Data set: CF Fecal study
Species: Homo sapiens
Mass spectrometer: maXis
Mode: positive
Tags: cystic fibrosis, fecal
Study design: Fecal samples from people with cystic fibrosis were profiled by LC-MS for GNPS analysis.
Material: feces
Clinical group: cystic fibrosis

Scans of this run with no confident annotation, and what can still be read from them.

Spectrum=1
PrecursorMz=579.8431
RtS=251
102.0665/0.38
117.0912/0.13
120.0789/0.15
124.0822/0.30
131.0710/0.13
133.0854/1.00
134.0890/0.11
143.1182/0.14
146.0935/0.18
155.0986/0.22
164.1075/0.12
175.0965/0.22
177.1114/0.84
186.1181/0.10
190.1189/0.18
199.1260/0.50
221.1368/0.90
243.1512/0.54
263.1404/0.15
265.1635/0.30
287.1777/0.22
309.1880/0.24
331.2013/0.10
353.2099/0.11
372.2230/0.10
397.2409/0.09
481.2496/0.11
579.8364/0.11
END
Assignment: By mass alone: 164.1075 C10H14NO+, 143.1182 C7H15N2O+, 131.0710 C6H11O3+, 117.0912 C6H13O2+.

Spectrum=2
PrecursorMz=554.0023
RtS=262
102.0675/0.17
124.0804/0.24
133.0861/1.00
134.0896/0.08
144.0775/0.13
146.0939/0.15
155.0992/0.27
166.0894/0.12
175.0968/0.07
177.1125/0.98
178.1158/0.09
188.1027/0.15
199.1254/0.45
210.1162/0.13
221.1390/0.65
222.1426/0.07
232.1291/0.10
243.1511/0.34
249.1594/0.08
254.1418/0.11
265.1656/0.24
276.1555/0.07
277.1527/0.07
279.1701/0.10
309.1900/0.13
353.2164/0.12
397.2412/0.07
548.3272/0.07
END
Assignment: By mass alone: 133.0861 C6H13O3+.

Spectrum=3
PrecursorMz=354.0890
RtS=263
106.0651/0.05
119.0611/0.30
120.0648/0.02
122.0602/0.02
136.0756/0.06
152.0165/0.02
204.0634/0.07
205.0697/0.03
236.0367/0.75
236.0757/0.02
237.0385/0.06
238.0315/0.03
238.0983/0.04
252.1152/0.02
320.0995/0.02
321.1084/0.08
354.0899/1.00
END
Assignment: Composition C16H15F3N3OS+; not identified further.

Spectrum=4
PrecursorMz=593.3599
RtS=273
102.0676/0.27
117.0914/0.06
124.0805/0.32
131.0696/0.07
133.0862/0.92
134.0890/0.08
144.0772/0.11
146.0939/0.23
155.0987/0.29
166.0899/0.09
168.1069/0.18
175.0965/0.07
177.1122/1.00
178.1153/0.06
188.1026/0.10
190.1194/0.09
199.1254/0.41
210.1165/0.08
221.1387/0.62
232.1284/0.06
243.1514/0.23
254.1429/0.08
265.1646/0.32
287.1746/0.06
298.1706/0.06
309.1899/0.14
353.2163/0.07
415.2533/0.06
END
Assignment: By mass alone: 133.0862 C6H13O3+, 117.0914 C6H13O2+.

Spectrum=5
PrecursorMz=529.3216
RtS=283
102.0668/0.36
124.0806/0.55
133.0856/0.85 <C6H13O3+>
134.0983/0.08
146.0933/0.43
147.0962/0.08
155.0985/0.42
156.0985/0.07
164.1072/0.08
168.1052/0.32
171.1122/0.07
175.0950/0.12
177.1114/1.00 <C8H17O4+>
178.1174/0.07
188.1035/0.08
190.1178/0.19
199.1249/0.34
212.1318/0.08
221.1382/0.52 <C10H21O5+>
222.1416/0.11
223.1552/0.07 <C10H23O5+>
243.1517/0.20
265.1650/0.15 <C12H25O6+>
309.1907/0.07 <C14H29O7+>
310.1931/0.07
327.2015/0.13 <C14H31O8+>
459.2773/0.08 <C20H43O11+ (C4H6O lost)>
503.3038/0.09 <C22H47O12+ (C2H2 lost)>
END
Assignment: Ion formula probably C24H49O12+. Another ion of the same compound would help confirm this. Estimated probability 0.88.

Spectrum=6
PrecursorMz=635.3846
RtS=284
102.0671/0.22
111.0721/0.05
117.0896/0.07
124.0804/0.26
133.0858/0.80 <C6H13O3+>
134.0888/0.07
146.0932/0.34
155.0979/0.26
159.1013/0.06 <C8H15O3+>
168.1067/0.25
175.0955/0.09 <C8H15O4+>
177.1125/1.00 <C8H17O4+>
178.1150/0.08
190.1179/0.16
199.1250/0.38
212.1340/0.07
219.1195/0.08
221.1394/0.45 <C10H21O5+>
234.1438/0.05
243.1507/0.19
265.1649/0.21 <C12H25O6+>
309.1893/0.06 <C14H29O7+>
353.2117/0.07
371.2257/0.06 <C16H35O9+>
397.2397/0.05
415.2561/0.07 <C18H39O10+>
441.2706/0.05 <C20H41O10+>
459.2747/0.05
END
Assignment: Likely HO-PEG14-OH, OCCOCCOCCOCCOCCOCCOCCOCCOCCOCCOCCOCCOCCOCCO (C28H58O15, [M+H]+). Likely class: Organooxygen compounds. Estimated probability 0.74.
Ranked candidates for C28H58O15 [M+H]+: HO-PEG14-OH, OCCOCCOCCOCCOCCOCCOCCOCCOCCOCCOCCOCCOCCOCCO (0.74); other (0.26)

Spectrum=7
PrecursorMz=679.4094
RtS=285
102.0666/0.21
113.0575/0.11
117.0892/0.14
124.0798/0.35
133.0849/0.91 <C6H13O3+>
134.0920/0.09
146.0940/0.28
155.0987/0.42
161.1173/0.07 <C8H17O3+>
168.1061/0.41
175.0952/0.13
177.1117/1.00 <C8H17O4+>
178.1154/0.12
188.1004/0.11
190.1200/0.15
199.1258/0.33
212.1305/0.15
215.1336/0.07
219.1244/0.08
221.1373/0.32 <C10H21O5+>
243.1493/0.24
244.1519/0.09
259.1605/0.07
263.1471/0.12 <C12H23O6+>
265.1638/0.17 <C12H25O6+>
309.1908/0.13 <C14H29O7+>
371.2276/0.08 <C16H35O9+>
415.2503/0.08
END
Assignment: Tentatively HO-PEG15-OH, OCCOCCOCCOCCOCCOCCOCCOCCOCCOCCOCCOCCOCCOCCOCCO (C30H62O16, [M+H]+). Estimated probability 0.59.
Ranked candidates for C30H62O16 [M+H]+: HO-PEG15-OH, OCCOCCOCCOCCOCCOCCOCCOCCOCCOCCOCCOCCOCCOCCOCCO (0.59); other (0.41)

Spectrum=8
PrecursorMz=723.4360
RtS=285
102.0667/0.24
117.0906/0.13 <C6H13O2+>
124.0803/0.31
131.0691/0.07
133.0858/1.00 <C6H13O3+>
146.0936/0.40
155.0988/0.35
161.1181/0.05 <C8H17O3+>
166.0884/0.05
168.1069/0.23
175.0961/0.12 <C8H15O4+>
177.1123/0.99 <C8H17O4+>
188.1012/0.05
190.1193/0.18
199.1252/0.44
212.1328/0.10
215.1340/0.05
219.1211/0.09
221.1383/0.73 <C10H21O5+>
222.1416/0.07
243.1502/0.31
265.1648/0.26 <C12H25O6+>
309.1911/0.11 <C14H29O7+>
353.2174/0.11 <C16H33O8+>
354.2192/0.05
371.2281/0.04 <C16H35O9+>
397.2399/0.05
723.4400/0.05 <C32H67O17+ (precursor)>
END
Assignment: Tentatively HO-PEG16-OH, OCCOCCOCCOCCOCCOCCOCCOCCOCCOCCOCCOCCOCCOCCOCCOCCO (C32H66O17, [M+H]+). Estimated probability 0.68.
Ranked candidates for C32H66O17 [M+H]+: HO-PEG16-OH, OCCOCCOCCOCCOCCOCCOCCOCCOCCOCCOCCOCCOCCOCCOCCOCCO (0.68); other (0.32)

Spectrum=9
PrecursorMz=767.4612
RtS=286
102.0668/0.27
113.0596/0.06 <C6H9O2+>
117.0905/0.08 <C6H13O2+>
124.0801/0.26
131.0698/0.06 <C6H11O3+>
133.0858/0.83 <C6H13O3+>
134.0891/0.05
146.0936/0.30
155.0987/0.30
161.1156/0.07
168.1060/0.25
175.0959/0.11 <C8H15O4+>
177.1116/1.00 <C8H17O4+>
178.1140/0.07
190.1188/0.20
199.1243/0.32
212.1325/0.13
219.1222/0.06 <C10H19O5+>
221.1383/0.64 <C10H21O5+>
234.1456/0.06
243.1511/0.26
265.1647/0.35 <C12H25O6+>
287.1762/0.06
309.1896/0.16 <C14H29O7+>
353.2143/0.12
397.2436/0.05 <C18H37O9+>
441.2663/0.05 <C20H41O10+>
485.2954/0.05 <C22H45O11+>
END
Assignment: Tentatively HO-PEG17-OH, OCCOCCOCCOCCOCCOCCOCCOCCOCCOCCOCCOCCOCCOCCOCCOCCOCCO (C34H70O18, [M+H]+). Estimated probability 0.68.
Ranked candidates for C34H70O18 [M+H]+: HO-PEG17-OH, OCCOCCOCCOCCOCCOCCOCCOCCOCCOCCOCCOCCOCCOCCOCCOCCOCCO (0.68); other (0.32)

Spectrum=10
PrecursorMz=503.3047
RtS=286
102.0666/0.27
111.0702/0.03
117.0897/0.03
124.0806/0.42
131.0692/0.06 <C6H11O3+>
133.0856/1.00 <C6H13O3+>
134.0891/0.08
146.0929/0.33
147.0952/0.04
155.0980/0.40
156.1013/0.04
166.0883/0.03
168.1059/0.17
175.0951/0.04
177.1119/0.63 <C8H17O4+>
178.1156/0.07
190.1192/0.12
199.1253/0.20
221.1377/0.25 <C10H21O5+>
222.1412/0.03
243.1512/0.07
263.1475/0.03
265.1640/0.05 <C12H25O6+>
327.2006/0.04
371.2278/0.03
415.2534/0.03
459.2824/0.05 <C20H43O11+ (C2H4O lost)>
503.2998/0.03
END
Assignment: Likely undecaethylene glycol, OCCOCCOCCOCCOCCOCCOCCOCCOCCOCCOCCO (C22H46O12, [M+H]+). Estimated probability 0.79.
Ranked candidates for C22H46O12 [M+H]+: undecaethylene glycol, OCCOCCOCCOCCOCCOCCOCCOCCOCCOCCOCCO (0.79); other (0.21)

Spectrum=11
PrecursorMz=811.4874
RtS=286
102.0671/0.31
113.0597/0.09 <C6H9O2+>
124.0801/0.37
133.0860/0.96 <C6H13O3+>
134.0886/0.09
144.0750/0.09
146.0931/0.31
155.0989/0.24
161.1167/0.10 <C8H17O3+>
166.0892/0.10
168.1060/0.23
175.0957/0.11 <C8H15O4+>
177.1120/1.00 <C8H17O4+>
178.1154/0.10
190.1191/0.23
199.1245/0.36
210.1174/0.09
212.1328/0.13
219.1215/0.13 <C10H19O5+>
221.1383/0.58 <C10H21O5+>
243.1510/0.39
254.1419/0.09
265.1638/0.40 <C12H25O6+>
287.1751/0.08
309.1892/0.27 <C14H29O7+>
353.2150/0.09 <C16H33O8+>
397.2397/0.12
529.3204/0.08 <C24H49O12+>
END
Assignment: Ion C36H75O19+, likely [M+H]+ of C36H74O19; structure open. Estimated probability 0.80.
Ranked candidates for C36H74O19 [M+H]+: OCCOCCOCCOCCOCCOCCOCCOCCOCCOCCOCCOCCOCCOCCOCCOCCOCCOCCO (0.47); other (0.53)

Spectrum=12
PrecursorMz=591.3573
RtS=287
102.0672/0.34
117.0901/0.04 <C6H13O2+>
124.0806/0.35
131.0699/0.05 <C6H11O3+>
133.0861/0.88 <C6H13O3+>
134.0893/0.05
146.0937/0.44
155.0990/0.40
159.1015/0.03
168.1060/0.24
175.0961/0.09 <C8H15O4+>
177.1125/1.00 <C8H17O4+>
178.1146/0.06
190.1195/0.11
199.1254/0.35
212.1330/0.04
219.1219/0.05 <C10H19O5+>
221.1383/0.53 <C10H21O5+>
222.1401/0.04
243.1511/0.11
265.1640/0.16 <C12H25O6+>
309.1903/0.07 <C14H29O7+>
327.2019/0.03
353.2153/0.04
371.2274/0.04
415.2518/0.03
459.2801/0.04
503.3014/0.03
END
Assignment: Tentatively HO-PEG13-OH, OCCOCCOCCOCCOCCOCCOCCOCCOCCOCCOCCOCCOCCO (C26H54O14, [M+H]+). Estimated probability 0.59.
Ranked candidates for C26H54O14 [M+H]+: HO-PEG13-OH, OCCOCCOCCOCCOCCOCCOCCOCCOCCOCCOCCOCCOCCO (0.59); other (0.41)

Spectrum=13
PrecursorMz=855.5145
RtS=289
102.0665/0.27
117.0903/0.16 <C6H13O2+>
124.0805/0.23
133.0866/1.00 <C6H13O3+>
134.0880/0.09
144.0761/0.08
146.0930/0.42
155.0992/0.24
161.1169/0.12 <C8H17O3+>
168.1058/0.24
175.0952/0.13
177.1118/0.77 <C8H17O4+>
190.1204/0.12
199.1241/0.26
212.1325/0.13
219.1216/0.07 <C10H19O5+>
221.1387/0.52 <C10H21O5+>
232.1301/0.10
234.1433/0.10
243.1525/0.24
256.1601/0.07
265.1623/0.44
287.1733/0.10
309.1889/0.18 <C14H29O7+>
353.2166/0.14 <C16H33O8+>
397.2414/0.10 <C18H37O9+>
441.2663/0.09 <C20H41O10+>
485.2928/0.08 <C22H45O11+>
END
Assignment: Ion C38H79O20+, likely [M+H]+ of C38H78O20; structure open. Estimated probability 0.75.
Ranked candidates for C38H78O20 [M+H]+: OCCOCCOCCOCCOCCOCCOCCOCCOCCOCCOCCOCCOCCOCCOCCOCCOCCOCCOCCO (0.50); other (0.50)

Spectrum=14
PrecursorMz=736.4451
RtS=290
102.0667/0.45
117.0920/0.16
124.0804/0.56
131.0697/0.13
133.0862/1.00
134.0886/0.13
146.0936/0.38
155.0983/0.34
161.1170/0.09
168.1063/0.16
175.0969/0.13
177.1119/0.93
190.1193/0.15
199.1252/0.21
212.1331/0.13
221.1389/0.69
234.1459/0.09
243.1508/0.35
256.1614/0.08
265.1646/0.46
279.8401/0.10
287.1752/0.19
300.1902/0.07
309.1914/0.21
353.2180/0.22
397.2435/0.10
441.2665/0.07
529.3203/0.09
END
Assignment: By mass alone: 133.0862 C6H13O3+.

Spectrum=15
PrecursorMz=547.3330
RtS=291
102.0672/0.34
117.0899/0.05 <C6H13O2+>
124.0806/0.33
131.0718/0.05
133.0862/1.00 <C6H13O3+>
134.0889/0.07
146.0944/0.49
155.0991/0.45
159.1027/0.04
166.0905/0.05
168.1076/0.24
175.0965/0.10 <C8H15O4+>
175.1189/0.05
177.1126/0.99 <C8H17O4+>
178.1148/0.09
188.1061/0.05
190.1196/0.09
199.1254/0.28
210.1183/0.04
212.1311/0.12
221.1384/0.41 <C10H21O5+>
243.1508/0.08
254.1404/0.06
265.1652/0.16 <C12H25O6+>
309.1906/0.06 <C14H29O7+>
371.2304/0.05
415.2564/0.06
459.2812/0.04
END
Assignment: Likely dodecaethylene glycol, OCCOCCOCCOCCOCCOCCOCCOCCOCCOCCOCCOCCO (C24H50O13, [M+H]+). Estimated probability 0.81.
Ranked candidates for C24H50O13 [M+H]+: dodecaethylene glycol, OCCOCCOCCOCCOCCOCCOCCOCCOCCOCCOCCOCCO (0.81); OCCOCCOCCOCCOCCOCCCCOCCOCCOCCOCCOCCOO (0.08); other (0.11)

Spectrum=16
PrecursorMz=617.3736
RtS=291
102.0675/0.35
117.0910/0.05 <C6H13O2+>
124.0806/0.45
131.0705/0.05 <C6H11O3+>
133.0865/1.00 <C6H13O3+>
134.0889/0.08
146.0938/0.40
155.0985/0.31
166.0897/0.07
168.1071/0.28
175.0961/0.10 <C8H15O4+>
177.1128/0.98 <C8H17O4+>
178.1151/0.07
190.1202/0.18
199.1260/0.42
212.1339/0.09
221.1395/0.54 <C10H21O5+>
222.1422/0.06
232.1283/0.06
234.1463/0.06
243.1513/0.35
265.1651/0.26 <C12H25O6+>
300.1908/0.05
309.1911/0.11 <C14H29O7+>
327.1997/0.05 <C14H31O8+>
353.2163/0.09 <C16H33O8+>
371.2278/0.05 <C16H35O9+>
459.2806/0.06 <C20H43O11+>
END
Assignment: Ion formula probably C28H57O14+. Estimated probability 0.69.
Ranked candidates: HO-PEG14-OH, OCCOCCOCCOCCOCCOCCOCCOCCOCCOCCOCCOCCOCCOCCO as [M+H-H2O]+ (0.30); C1COCCOCCOCCOCCOCCOCCOCCOCCOCCOCCOCCOCCOCCO1 as [M+H]+ (0.26); other (0.44)

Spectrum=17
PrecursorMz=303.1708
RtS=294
124.0767/0.11
159.0932/0.11
166.0854/0.08 <C9H12NO2+>
170.0624/0.05
170.0940/0.08
200.0920/0.08
200.1296/0.07 <C13H16N2+•>
201.1361/0.08
205.0968/0.08 <C11H13N2O2+ (C6H10O lost)>
213.1012/0.08 <C13H13N2O+ (C4H10O2 lost)>
215.1172/0.19 <C13H15N2O+ (C4H8O2 lost)>
215.1511/0.07
216.1197/0.06
226.1216/0.13 <C15H16NO+ (C2H7NO2 lost)>
227.1267/0.08
229.1314/0.06
230.1400/0.08 <C14H18N2O+•>
243.1483/0.35 <C15H19N2O+ (C2H4O2 lost)>
244.1528/0.12
285.1551/0.07
303.1696/1.00 <C17H23N2O3+ (precursor)>
END
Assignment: Ion C17H23N2O3+, likely [M+H]+ of C17H22N2O3; structure open. Estimated probability 0.76.

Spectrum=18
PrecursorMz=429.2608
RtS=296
102.0692/0.07
117.0904/0.07 <C6H13O2+>
133.0861/0.06
147.1294/0.04
149.0236/0.27 <C8H5O3+>
149.1292/0.06
196.1438/0.04
207.0665/0.20
336.2390/0.06
353.2447/0.10 <C22H34NaO2+ (C2H4O3 lost)>
354.2495/0.05
355.2538/0.04
371.2568/0.12
413.3014/0.04
429.2605/1.00 <C24H38NaO5+ (precursor)>
END
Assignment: Ion formula probably C24H38NaO5+. Estimated probability 0.56.

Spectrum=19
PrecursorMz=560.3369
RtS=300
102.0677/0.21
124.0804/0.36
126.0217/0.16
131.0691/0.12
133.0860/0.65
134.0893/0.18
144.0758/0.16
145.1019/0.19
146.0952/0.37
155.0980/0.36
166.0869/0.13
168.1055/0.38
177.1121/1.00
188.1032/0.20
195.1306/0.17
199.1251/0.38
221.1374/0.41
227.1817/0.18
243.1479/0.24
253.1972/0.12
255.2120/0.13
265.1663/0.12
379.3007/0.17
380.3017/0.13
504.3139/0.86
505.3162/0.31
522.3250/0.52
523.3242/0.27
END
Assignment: By mass alone: 145.1019 C11H13+, 144.0758 C5H10N3O2+.
